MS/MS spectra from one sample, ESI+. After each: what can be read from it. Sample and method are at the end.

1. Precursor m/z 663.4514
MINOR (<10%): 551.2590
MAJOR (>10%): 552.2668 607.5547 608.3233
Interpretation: Ion formula C42H64O4P+; adduct and structure open. A better scan would help confirm this. Some main peaks are unassigned, so the spectrum may be mixed. It comes off at 1271 s.

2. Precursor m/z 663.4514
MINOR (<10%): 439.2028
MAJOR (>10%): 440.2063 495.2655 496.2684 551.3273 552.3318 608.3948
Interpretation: Likely Tris(2,4-di-tert-butylphenyl)phosphate, CC(C)(C)c1ccc(OP(=O)(Oc2ccc(C(C)(C)C)cc2C(C)(C)C)Oc2ccc(C(C)(C)C)cc2C(C)(C)C)c(C(C)(C)C)c1 (C42H63O4P, [M+H]+). It comes off at 1270 s.

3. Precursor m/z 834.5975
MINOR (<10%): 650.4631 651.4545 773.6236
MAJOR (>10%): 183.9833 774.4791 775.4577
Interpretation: Ion formula probably C48H85NO8P+. A better scan would help confirm this. Some main peaks are unassigned, so the spectrum may be mixed. It comes off at 1191 s.

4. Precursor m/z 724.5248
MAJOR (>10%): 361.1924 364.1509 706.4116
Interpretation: Tentatively the lipid PE 36:3 (C41H76NO8P, [M+H-H2O]+). It comes off at 1212 s.
Peak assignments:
  361.1924: C21H30O3P+
  364.1509: C15H27NO7P+

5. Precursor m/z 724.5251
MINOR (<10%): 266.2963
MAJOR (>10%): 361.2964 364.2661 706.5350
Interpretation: Ion formula probably C41H75NO7P+. A better scan would help confirm this. It comes off at 1204 s.

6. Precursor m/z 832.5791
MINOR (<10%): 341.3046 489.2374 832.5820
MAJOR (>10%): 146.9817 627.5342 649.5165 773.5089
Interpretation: Tentatively the lipid PC 38:4 (C46H84NO8P, [M+Na]+). It comes off at 1246 s.
Peak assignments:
  146.9817: C2H5NaO4P+
  341.3046: C21H41O3+
  489.2374: C25H39NaO6P+
  627.5342: C41H71O4+
  773.5089: C43H75NaO8P+
  832.5820: precursor

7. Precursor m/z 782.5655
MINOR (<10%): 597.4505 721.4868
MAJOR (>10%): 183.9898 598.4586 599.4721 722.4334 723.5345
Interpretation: Ion formula probably C42H82NNaO8P+. It comes off at 1135 s.

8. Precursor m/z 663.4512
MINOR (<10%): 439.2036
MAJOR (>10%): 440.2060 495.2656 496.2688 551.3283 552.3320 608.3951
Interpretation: Likely Tris(2,4-di-tert-butylphenyl)phosphate, CC(C)(C)c1ccc(OP(=O)(Oc2ccc(C(C)(C)C)cc2C(C)(C)C)Oc2ccc(C(C)(C)C)cc2C(C)(C)C)c(C(C)(C)C)c1 (C42H63O4P, [M+H]+). It comes off at 1262 s.

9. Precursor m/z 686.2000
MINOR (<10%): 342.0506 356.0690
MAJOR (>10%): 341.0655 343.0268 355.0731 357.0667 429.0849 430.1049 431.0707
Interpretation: Reads as siloxane background ion. A better scan would help confirm this. It comes off at 1291 s.

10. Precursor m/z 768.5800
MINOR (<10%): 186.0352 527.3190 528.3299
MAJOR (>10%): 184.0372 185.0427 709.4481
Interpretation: Ion formula probably C44H81NO7P+. What was isolated is the M+2 isotope of that ion. It comes off at 1177 s.

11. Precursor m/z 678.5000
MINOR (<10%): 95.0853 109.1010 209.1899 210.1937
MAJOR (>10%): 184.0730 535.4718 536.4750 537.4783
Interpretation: Ion formula probably C44H69ClNO2+. A better scan would help confirm this. It comes off at 1079 s.

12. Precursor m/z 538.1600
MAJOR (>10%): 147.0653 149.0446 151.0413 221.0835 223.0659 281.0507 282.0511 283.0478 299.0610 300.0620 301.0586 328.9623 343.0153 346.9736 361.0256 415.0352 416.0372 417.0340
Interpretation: Low-mass fragments fit 149.0446 C5H9O5+, 147.0653 C6H11O4+. Formula: undetermined. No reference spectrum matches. It comes off at 1108 s.

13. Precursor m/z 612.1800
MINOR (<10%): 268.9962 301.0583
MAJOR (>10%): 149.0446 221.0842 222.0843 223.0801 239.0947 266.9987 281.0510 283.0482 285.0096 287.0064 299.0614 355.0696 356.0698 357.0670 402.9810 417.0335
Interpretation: Low-mass fragments fit 149.0446 C5H9O5+. Formula: undetermined. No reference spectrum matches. It comes off at 1216 s.

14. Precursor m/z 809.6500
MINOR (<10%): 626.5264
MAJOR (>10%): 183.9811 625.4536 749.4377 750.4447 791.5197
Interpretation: Ion formula probably C47H90N2O6P+. A better scan would help confirm this. Some main peaks are unassigned, so the spectrum may be mixed. It comes off at 1272 s.

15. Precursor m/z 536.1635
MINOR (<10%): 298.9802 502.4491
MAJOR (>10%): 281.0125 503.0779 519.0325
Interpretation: Reads as siloxane background ion. A better scan would help confirm this. It comes off at 1114 s.

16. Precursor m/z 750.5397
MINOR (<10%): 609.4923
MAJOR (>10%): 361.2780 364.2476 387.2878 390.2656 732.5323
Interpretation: Ion formula C43H77NO7P+; adduct and structure open. A better scan would help confirm this. It comes off at 1213 s.

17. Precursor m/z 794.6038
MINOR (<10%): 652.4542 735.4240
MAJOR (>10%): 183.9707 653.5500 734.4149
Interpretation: Ion formula probably C46H85NO7P+. Some main peaks are unassigned, so the spectrum may be mixed. It comes off at 1241 s.

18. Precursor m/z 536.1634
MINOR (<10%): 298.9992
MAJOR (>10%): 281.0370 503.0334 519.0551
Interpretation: Reads as siloxane background ion. A better scan would help confirm this. It comes off at 1106 s.

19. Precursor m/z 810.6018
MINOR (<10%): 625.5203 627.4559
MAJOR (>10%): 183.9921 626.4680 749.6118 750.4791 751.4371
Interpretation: Ion formula probably C46H85NO8P+. A better scan would help confirm this. Some main peaks are unassigned, so the spectrum may be mixed. It comes off at 1257 s.

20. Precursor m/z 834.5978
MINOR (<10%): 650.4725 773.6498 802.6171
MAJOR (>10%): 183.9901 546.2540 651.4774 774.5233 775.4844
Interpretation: Ion formula probably C48H85NO8P+. Some main peaks are unassigned, so the spectrum may be mixed. It comes off at 1200 s.

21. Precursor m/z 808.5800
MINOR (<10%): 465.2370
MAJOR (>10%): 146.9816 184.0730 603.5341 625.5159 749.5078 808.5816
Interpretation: Ion formula probably C44H84NNaO8P+. Class: Glycerophospholipids. It comes off at 1263 s.
Peak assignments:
  146.9816: C2H5NaO4P+
  465.2370: C23H39NaO6P+
  603.5341: C39H71O4+
  749.5078: C41H75NaO8P+
  808.5816: precursor

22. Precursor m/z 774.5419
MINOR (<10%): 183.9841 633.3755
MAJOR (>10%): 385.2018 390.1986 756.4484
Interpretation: Ion formula C45H77NO7P+; adduct and structure open. Class: Glycerophospholipids. A better scan would help confirm this. It comes off at 1189 s.

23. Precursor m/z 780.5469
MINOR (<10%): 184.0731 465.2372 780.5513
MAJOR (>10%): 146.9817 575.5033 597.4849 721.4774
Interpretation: Likely formula C42H80NO8P ([M+Na]+, ion C42H80NNaO8P+). Class: Glycerophospholipids. It comes off at 1143 s.
Peak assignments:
  146.9817: C2H5NaO4P+
  465.2372: C23H39NaO6P+
  575.5033: C37H67O4+
  721.4774: C39H71NaO8P+
  780.5513: precursor

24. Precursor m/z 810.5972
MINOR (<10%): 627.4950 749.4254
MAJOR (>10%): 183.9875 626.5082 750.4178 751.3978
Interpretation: Ion formula probably C46H85NO8P+. A better scan would help confirm this. It comes off at 1249 s.

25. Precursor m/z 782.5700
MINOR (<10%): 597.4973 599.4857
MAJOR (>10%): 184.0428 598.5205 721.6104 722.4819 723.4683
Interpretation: Ion formula probably C44H81NO8P+. It comes off at 1143 s.

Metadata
Sample origin: Homo sapiens
Mass spectrometer: LTQ Velos ETD
Material: blood plasma
Clinical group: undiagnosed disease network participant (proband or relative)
Method: LC-MS/MS lipidomics, positive mode
Title: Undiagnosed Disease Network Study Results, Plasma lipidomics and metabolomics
